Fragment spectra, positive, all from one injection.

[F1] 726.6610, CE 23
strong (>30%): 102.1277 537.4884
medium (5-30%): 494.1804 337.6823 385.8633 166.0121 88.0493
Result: Tentative composition C44H88NO6+. It comes off at 15.6 min.
Assigned peaks: m/z 537.4884 C34H65O4+ (C10H23NO2 lost)

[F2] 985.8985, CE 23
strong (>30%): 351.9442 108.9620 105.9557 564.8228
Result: Tentative composition C63H118NO6+. The selected precursor is its M+1 isotope peak. It comes off at 15.7 min.

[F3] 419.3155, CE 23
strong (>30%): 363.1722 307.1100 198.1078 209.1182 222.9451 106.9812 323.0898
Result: Tentative composition C26H43O4+. Much of the strong signal is not assigned to this ion. The spectrum may be mixed. It comes off at 15.7 min.

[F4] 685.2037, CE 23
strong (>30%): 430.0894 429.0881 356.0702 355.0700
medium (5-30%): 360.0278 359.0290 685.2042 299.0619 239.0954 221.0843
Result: Likely siloxane background ion. It comes off at 15.7 min.

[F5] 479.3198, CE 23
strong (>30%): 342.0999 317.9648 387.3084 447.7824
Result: Tentative composition C27H44NO6+. The selected precursor is its M+1 isotope peak. It comes off at 15.6 min.

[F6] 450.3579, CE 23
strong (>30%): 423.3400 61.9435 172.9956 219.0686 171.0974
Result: Tentative composition C27H48NO4+. Much of the strong signal is not assigned to this ion. It comes off at 15.7 min.

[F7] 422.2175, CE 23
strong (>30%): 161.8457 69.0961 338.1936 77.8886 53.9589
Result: Tentative composition C22H32NO7+. A better scan would help confirm this. Much of the strong signal is not assigned to this ion. It comes off at 15.7 min.

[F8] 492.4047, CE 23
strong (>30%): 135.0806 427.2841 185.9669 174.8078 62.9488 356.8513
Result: Tentative composition C30H54NO4+. Much of the strong signal is not assigned to this ion. It comes off at 15.6 min.

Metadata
Organism: Homo sapiens
MS platform: Thermo Orbitrap Exploris 240
This injection: material: cultured fibroblast cells; treatment: mock infection; strain: HFF-hTERT fibroblasts; time: 72 hours post infection; sample source: Primary human fibroblast cells (HFF)
Data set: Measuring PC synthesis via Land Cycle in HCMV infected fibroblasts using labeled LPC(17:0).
